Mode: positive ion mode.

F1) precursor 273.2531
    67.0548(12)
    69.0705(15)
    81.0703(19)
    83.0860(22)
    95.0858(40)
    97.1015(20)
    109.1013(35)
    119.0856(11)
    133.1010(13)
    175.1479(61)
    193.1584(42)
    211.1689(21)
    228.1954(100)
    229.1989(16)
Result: Neutral losses: C2H7N to 228.1954. Fragments with one fitting formula: 97.1015 C7H13+, 83.0860 C6H11+. Candidate ion formulas, none certain: C15H33N2O2+, score 0.28. tR 3.9 min.

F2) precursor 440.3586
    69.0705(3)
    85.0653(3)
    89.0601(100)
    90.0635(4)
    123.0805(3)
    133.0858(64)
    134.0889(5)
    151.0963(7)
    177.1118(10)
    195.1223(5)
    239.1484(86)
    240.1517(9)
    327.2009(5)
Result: Ion C22H50NO7+, likely [M+NH4]+ of C22H46O7; structure open. Confidence 0.94. tR 4.3 min.
Possible structures for C22H46O7 [M+NH4]+ (probability): OCCCCCCCCCCCCOCCOCCOCCOCCOCCO, p=0.21; CCCCCCCCCCC(O)COCCOCCOCCOCCOCCO, p=0.05; something else, p=0.74
Fragment ions: 239.1484 C10H23O6+; 195.1223 C8H19O5+; 177.1118 C8H17O4+; 151.0963 C6H15O4+; 133.0858 C6H13O3+; 89.0601 C4H9O2+

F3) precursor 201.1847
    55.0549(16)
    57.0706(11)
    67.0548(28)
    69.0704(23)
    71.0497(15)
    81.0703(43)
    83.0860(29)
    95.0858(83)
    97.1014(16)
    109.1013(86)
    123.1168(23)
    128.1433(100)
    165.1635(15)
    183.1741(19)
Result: Ion C12H25O2+, likely [M+H]+ of C12H24O2; structure open. Confidence 0.93. tR 3.9 min.
Fragment ions: 183.1741 C12H23O+ (loss of H2O); 165.1635 C12H21+ (loss of 2 H2O); 109.1013 C8H13+ (loss of C4H12O2); 97.1014 C7H13+; 95.0858 C7H11+; 83.0860 C6H11+; 81.0703 C6H9+; 71.0497 C4H7O+; 69.0704 C5H9+; 67.0548 C5H7+; 57.0706 C4H9+; 55.0549 C4H7+

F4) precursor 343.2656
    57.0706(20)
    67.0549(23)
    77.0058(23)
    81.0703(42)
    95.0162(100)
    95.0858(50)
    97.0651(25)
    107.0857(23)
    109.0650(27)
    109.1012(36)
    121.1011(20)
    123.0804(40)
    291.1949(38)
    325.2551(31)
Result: Neutral losses: H2O to 325.2551. Candidate ion formulas, none certain: C20H39O2S+, score 0.78. Under C20H39O2S+: main product ions: 123.0804 C8H11O+, 109.1012 C8H13+, 109.0650 C7H9O+, 107.0857 C8H11+, 97.0651 C6H9O+, 95.0858 C7H11+, 95.0162 C2H7O2S+, 81.0703 C6H9+, 77.0058 C2H5OS+, 67.0549 C5H7+, 57.0706 C4H9+. tR 3.5 min.

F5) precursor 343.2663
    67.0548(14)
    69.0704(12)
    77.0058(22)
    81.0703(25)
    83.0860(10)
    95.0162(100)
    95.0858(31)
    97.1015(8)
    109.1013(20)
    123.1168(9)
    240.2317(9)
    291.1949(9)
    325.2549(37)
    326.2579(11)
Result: Ion formula probably C20H39O2S+. Confidence 0.62. tR 4.3 min.
Possible structures for C20H38O2S [M+H]+ (probability): CCCCCC=CCC=CCCCCCCCCS(=O)CCO (in silico), p=0.16; something else, p=0.84
Fragment ions: 109.1013 C8H13+; 97.1015 C7H13+; 95.0858 C7H11+; 95.0162 C2H7O2S+; 83.0860 C6H11+; 81.0703 C6H9+; 77.0058 C2H5OS+; 69.0704 C5H9+; 67.0548 C5H7+

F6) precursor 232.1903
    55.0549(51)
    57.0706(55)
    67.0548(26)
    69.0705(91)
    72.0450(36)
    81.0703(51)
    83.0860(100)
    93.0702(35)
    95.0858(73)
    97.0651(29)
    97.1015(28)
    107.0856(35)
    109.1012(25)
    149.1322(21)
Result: Ion C12H26NO3+, likely [M+H]+ of C12H25NO3; structure open. Confidence 0.78. tR 3.5 min.
Fragment ions: 149.1322 C11H17+ (loss of CH9NO3); 109.1012 C8H13+; 107.0856 C8H11+; 97.1015 C7H13+; 97.0651 C6H9O+; 95.0858 C7H11+; 93.0702 C7H9+; 83.0860 C6H11+; 81.0703 C6H9+; 72.0450 C3H6NO+; 69.0705 C5H9+; 67.0548 C5H7+; 57.0706 C4H9+; 55.0549 C4H7+

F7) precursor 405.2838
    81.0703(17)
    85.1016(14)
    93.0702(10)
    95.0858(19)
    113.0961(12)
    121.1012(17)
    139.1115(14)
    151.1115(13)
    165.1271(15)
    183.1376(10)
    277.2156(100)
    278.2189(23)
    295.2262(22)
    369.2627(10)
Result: A weak lead: MG 18:1;O3, C21H40O7, [M+H]+. Confidence 0.53. tR 3.8 min.
Fragment ions: 295.2262 C18H31O3+; 277.2156 C18H29O2+; 183.1376 C11H19O2+; 165.1271 C11H17O+; 151.1115 C10H15O+; 139.1115 C9H15O+; 113.0961 C7H13O+; 95.0858 C7H11+; 93.0702 C7H9+; 85.1016 C6H13+; 81.0703 C6H9+

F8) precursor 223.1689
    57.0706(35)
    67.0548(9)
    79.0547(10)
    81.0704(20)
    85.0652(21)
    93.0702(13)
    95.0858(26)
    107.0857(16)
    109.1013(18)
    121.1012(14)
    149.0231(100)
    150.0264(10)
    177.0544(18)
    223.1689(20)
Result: Composition C14H23O2+; not identified further. Confidence 0.97. tR 3.9 min.
Fragment ions: 223.1689 precursor; 109.1013 C8H13+; 107.0857 C8H11+; 95.0858 C7H11+; 93.0702 C7H9+; 85.0652 C5H9O+; 81.0704 C6H9+; 79.0547 C6H7+; 67.0548 C5H7+; 57.0706 C4H9+

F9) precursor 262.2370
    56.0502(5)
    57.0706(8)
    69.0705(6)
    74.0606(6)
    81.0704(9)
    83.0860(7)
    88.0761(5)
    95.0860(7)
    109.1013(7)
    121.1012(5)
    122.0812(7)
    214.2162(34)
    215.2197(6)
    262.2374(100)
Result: Ion formula probably C14H32NO3+. Confidence 0.75. tR 3.6 min.
Fragment ions: 262.2374 precursor; 214.2162 C13H28NO+ (loss of CH4O2); 122.0812 C4H12NO3+; 109.1013 C8H13+; 95.0860 C7H11+; 88.0761 C4H10NO+; 83.0860 C6H11+; 81.0704 C6H9+; 74.0606 C3H8NO+; 69.0705 C5H9+; 57.0706 C4H9+; 56.0502 C3H6N+

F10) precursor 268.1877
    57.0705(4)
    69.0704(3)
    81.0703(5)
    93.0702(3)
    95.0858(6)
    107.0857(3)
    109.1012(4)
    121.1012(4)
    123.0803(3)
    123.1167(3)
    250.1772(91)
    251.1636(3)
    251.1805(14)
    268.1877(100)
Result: Neutral losses: H2O to 250.1772. Candidate ion formulas, none certain: C13H27NNaO3+, score 0.14. tR 3.7 min.

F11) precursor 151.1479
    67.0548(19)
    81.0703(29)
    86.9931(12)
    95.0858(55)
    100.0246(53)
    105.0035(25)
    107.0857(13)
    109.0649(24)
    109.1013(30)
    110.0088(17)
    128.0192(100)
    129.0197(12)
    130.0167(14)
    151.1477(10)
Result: Composition C11H19+; not identified further. Some main peaks are unassigned, so the spectrum may be mixed. tR 3.6 min.

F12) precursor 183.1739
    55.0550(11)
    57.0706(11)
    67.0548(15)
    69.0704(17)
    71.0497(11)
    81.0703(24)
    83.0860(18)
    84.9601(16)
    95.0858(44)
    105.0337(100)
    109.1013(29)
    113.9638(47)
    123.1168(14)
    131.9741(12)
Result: Ion C12H23O+, likely [M+H]+ of C12H22O; structure open. Confidence 0.75. tR 3.7 min.
Possible structures for C12H22O [M+H]+ (probability): Cyclododecanone, O=C1CCCCCCCCCCC1, p=0.09; 4-Dodecenal, CCCCCCCC=CCCC=O, p=0.03; something else, p=0.88
Fragment ions: 109.1013 C8H13+ (loss of C4H10O); 95.0858 C7H11+ (loss of C5H12O); 83.0860 C6H11+; 81.0703 C6H9+; 71.0497 C4H7O+; 69.0704 C5H9+; 67.0548 C5H7+; 57.0706 C4H9+; 55.0550 C4H7+

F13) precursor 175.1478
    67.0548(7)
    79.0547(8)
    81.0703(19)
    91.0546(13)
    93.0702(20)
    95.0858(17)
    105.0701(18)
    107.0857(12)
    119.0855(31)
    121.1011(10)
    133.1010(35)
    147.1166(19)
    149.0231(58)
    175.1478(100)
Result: Composition C13H19+; not identified further. A better scan would help confirm this. Confidence 0.98. tR 3.8 min.
Fragment ions: 175.1478 precursor; 147.1166 C11H15+ (loss of C2H4); 133.1010 C10H13+ (loss of C3H6); 119.0855 C9H11+ (loss of C4H8); 107.0857 C8H11+ (loss of C5H8); 105.0701 C8H9+ (loss of C5H10); 95.0858 C7H11+ (loss of C6H8); 93.0702 C7H9+ (loss of C6H10); 91.0546 C7H7+ (loss of C6H12); 81.0703 C6H9+ (loss of C7H10); 79.0547 C6H7+ (loss of C7H12); 67.0548 C5H7+

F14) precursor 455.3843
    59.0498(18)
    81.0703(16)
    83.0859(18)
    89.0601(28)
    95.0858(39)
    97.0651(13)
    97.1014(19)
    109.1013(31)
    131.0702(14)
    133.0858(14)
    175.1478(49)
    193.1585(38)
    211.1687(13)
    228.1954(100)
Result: Ion formula probably C26H51N2O4+. Confidence 0.61. tR 3.6 min.
Fragment ions: 228.1954 C13H26NO2+; 211.1687 C13H23O2+; 193.1585 C13H21O+; 175.1478 C13H19+; 131.0702 C6H11O3+; 109.1013 C8H13+; 97.1014 C7H13+; 97.0651 C6H9O+; 95.0858 C7H11+; 83.0859 C6H11+; 81.0703 C6H9+; 59.0498 C3H7O+

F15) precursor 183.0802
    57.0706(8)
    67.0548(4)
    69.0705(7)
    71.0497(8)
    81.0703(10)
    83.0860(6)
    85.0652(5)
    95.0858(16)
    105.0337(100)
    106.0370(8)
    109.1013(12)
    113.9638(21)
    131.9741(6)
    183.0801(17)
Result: [M+H]+ of C13H10O, probably Benzophenone, O=C(c1ccccc1)c1ccccc1. Likely class: Benzene and substituted derivatives. Confidence 0.90. tR 4.3 min.
Possible structures for C13H10O [M+H]+ (probability): Benzophenone, O=C(c1ccccc1)c1ccccc1, p=0.90; something else, p=0.10
Fragment ions: 183.0801 precursor; 105.0337 C7H5O+ benzoyl; 67.0548 C5H7+

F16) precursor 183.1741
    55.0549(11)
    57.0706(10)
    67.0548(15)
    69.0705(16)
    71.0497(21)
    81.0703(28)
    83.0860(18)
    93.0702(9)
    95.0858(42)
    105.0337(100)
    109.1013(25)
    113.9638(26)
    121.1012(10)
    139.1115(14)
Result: Ion C12H23O+, likely [M+H]+ of C12H22O; structure open. Confidence 0.74. tR 4.1 min.
Possible structures for C12H22O [M+H]+ (probability): Cyclododecanone, O=C1CCCCCCCCCCC1, p=0.09; 4-Dodecenal, CCCCCCCC=CCCC=O, p=0.03; something else, p=0.88
Fragment ions: 139.1115 C9H15O+ (loss of C3H8); 109.1013 C8H13+ (loss of C4H10O); 95.0858 C7H11+ (loss of C5H12O); 93.0702 C7H9+ (loss of C5H14O); 83.0860 C6H11+; 81.0703 C6H9+; 71.0497 C4H7O+; 69.0705 C5H9+; 67.0548 C5H7+; 57.0706 C4H9+; 55.0549 C4H7+

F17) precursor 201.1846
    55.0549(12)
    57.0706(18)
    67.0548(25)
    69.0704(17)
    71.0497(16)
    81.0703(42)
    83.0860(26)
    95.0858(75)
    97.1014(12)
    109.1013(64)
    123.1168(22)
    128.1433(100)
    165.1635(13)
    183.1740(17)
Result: Ion C12H25O2+, likely [M+H]+ of C12H24O2; structure open. Confidence 0.92. tR 3.7 min.
Fragment ions: 183.1740 C12H23O+ (loss of H2O); 165.1635 C12H21+ (loss of 2 H2O); 109.1013 C8H13+ (loss of C4H12O2); 97.1014 C7H13+; 95.0858 C7H11+; 83.0860 C6H11+; 81.0703 C6H9+; 71.0497 C4H7O+; 69.0704 C5H9+; 67.0548 C5H7+; 57.0706 C4H9+; 55.0549 C4H7+

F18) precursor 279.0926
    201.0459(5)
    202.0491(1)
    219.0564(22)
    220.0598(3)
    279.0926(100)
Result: Tentatively Triphenylphosphine oxide, O=P(c1ccccc1)(c1ccccc1)c1ccccc1 (C18H15OP, [M+H]+). tR 4.1 min.

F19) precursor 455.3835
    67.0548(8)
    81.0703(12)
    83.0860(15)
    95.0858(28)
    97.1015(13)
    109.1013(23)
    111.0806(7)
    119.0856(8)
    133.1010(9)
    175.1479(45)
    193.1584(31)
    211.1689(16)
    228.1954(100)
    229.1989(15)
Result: Ion formula probably C26H51N2O4+. Confidence 0.61. tR 4.0 min.
Fragment ions: 228.1954 C13H26NO2+; 211.1689 C13H23O2+; 193.1584 C13H21O+; 175.1479 C13H19+; 133.1010 C10H13+; 119.0856 C9H11+; 111.0806 C7H11O+; 109.1013 C8H13+; 97.1015 C7H13+; 95.0858 C7H11+; 83.0860 C6H11+; 81.0703 C6H9+; 67.0548 C5H7+

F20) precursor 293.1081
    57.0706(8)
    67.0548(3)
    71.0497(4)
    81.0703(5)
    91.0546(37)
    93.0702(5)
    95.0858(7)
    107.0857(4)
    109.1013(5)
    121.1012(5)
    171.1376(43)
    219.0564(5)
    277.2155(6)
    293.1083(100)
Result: Composition C19H18OP+; not identified further. A better scan would help confirm this. tR 4.2 min.

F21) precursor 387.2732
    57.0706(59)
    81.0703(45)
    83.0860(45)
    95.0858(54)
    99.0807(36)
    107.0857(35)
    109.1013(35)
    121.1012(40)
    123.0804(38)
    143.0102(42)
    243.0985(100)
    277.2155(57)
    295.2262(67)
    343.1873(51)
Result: Composition C21H39O6+; not identified further. Confidence 0.93. tR 4.0 min.
Fragment ions: 295.2262 C18H31O3+ (loss of C3H8O3); 277.2155 C18H29O2+; 123.0804 C8H11O+; 109.1013 C8H13+; 107.0857 C8H11+; 99.0807 C6H11O+; 95.0858 C7H11+; 83.0860 C6H11+; 81.0703 C6H9+; 57.0706 C4H9+

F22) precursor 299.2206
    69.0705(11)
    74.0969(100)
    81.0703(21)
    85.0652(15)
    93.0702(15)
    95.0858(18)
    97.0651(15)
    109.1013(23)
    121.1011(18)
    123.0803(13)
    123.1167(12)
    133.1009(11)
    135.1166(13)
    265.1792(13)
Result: Fragments with one fitting formula: 123.0803 C8H11O+, 109.1013 C8H13+, 97.0651 C6H9O+, 95.0858 C7H11+, 93.0702 C7H9+, 85.0652 C5H9O+, 81.0703 C6H9+, 74.0969 C4H12N+. tR 3.6 min.

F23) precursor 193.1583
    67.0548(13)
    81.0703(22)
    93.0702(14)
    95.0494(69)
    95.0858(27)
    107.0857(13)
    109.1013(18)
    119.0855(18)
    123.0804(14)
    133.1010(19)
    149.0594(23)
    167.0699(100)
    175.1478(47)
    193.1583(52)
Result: Composition C13H21O+; not identified further. May be an in-source fragment. Confidence 1.00. tR 4.2 min.
Fragment ions: 193.1583 precursor; 175.1478 C13H19+ (loss of H2O); 133.1010 C10H13+ (loss of C3H8O); 123.0804 C8H11O+ (loss of C5H10); 119.0855 C9H11+ (loss of C4H10O); 109.1013 C8H13+ (loss of C5H8O); 107.0857 C8H11+ (loss of C5H10O); 95.0858 C7H11+ (loss of C6H10O); 95.0494 C6H7O+ (loss of C7H14); 93.0702 C7H9+; 81.0703 C6H9+; 67.0548 C5H7+

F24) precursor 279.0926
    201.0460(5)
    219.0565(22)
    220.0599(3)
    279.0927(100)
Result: Ion formula probably C18H16OP+. tR 4.0 min.

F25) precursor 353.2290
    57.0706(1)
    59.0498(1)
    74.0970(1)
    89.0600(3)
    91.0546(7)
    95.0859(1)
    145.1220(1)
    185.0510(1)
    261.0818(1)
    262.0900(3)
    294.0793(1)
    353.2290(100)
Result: Ion C18H34NaO5+, likely [M+Na]+ of C18H34O5; structure open. A better scan would help confirm this. Confidence 0.77. tR 4.0 min.
Fragment ions: 353.2290 precursor; 145.1220 C8H17O2+; 95.0859 C7H11+; 91.0546 C7H7+; 59.0498 C3H7O+; 57.0706 C4H9+

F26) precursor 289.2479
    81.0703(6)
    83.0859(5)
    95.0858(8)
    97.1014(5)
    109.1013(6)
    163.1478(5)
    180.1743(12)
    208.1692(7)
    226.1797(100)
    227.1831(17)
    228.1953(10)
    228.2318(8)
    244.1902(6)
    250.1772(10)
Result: [M+NH4]+ of C15H29NO3; a weak lead is Gly-C13:0, CCCCCCCCCCCCC(=O)NCC(=O)O or something close to it. Confidence 0.54. tR 3.7 min.
Fragment ions: 244.1902 C13H26NO3+ (loss of C2H7N); 228.2318 C14H30NO+ (loss of CH3NO2); 228.1953 C13H26NO2+ (loss of C2H7NO); 226.1797 C13H24NO2+ (loss of C2H9NO); 208.1692 C13H22NO+ (loss of C2H11NO2); 180.1743 C12H22N+; 163.1478 C12H19+; 109.1013 C8H13+; 97.1014 C7H13+; 95.0858 C7H11+; 83.0859 C6H11+; 81.0703 C6H9+

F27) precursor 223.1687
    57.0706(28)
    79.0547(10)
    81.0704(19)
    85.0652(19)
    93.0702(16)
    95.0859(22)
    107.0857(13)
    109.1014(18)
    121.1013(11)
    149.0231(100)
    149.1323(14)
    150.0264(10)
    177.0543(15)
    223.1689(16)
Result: Composition C14H23O2+; not identified further. Confidence 0.97. tR 3.7 min.
Fragment ions: 223.1689 precursor; 149.1323 C11H17+ (loss of C3H6O2); 109.1014 C8H13+; 107.0857 C8H11+; 95.0859 C7H11+; 93.0702 C7H9+; 85.0652 C5H9O+; 81.0704 C6H9+; 79.0547 C6H7+; 57.0706 C4H9+

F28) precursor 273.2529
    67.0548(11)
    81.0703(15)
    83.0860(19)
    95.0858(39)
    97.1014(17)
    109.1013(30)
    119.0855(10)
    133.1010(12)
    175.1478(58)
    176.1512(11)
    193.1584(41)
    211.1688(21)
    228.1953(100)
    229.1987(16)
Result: Neutral losses: C2H7N to 228.1953. Fragments with one fitting formula: 97.1014 C7H13+, 83.0860 C6H11+. Candidate ion formulas, none certain: C15H33N2O2+, score 0.36. tR 3.6 min.

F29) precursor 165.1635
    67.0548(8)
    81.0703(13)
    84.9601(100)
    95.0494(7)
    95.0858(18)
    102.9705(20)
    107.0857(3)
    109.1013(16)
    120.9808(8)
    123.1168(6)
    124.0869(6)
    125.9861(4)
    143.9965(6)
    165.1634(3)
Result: Ion formula probably C12H21+. Some main peaks are unassigned, so the spectrum may be mixed. tR 3.6 min.

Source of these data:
MS platform: Q Exactive
Sample: run type: blank
Data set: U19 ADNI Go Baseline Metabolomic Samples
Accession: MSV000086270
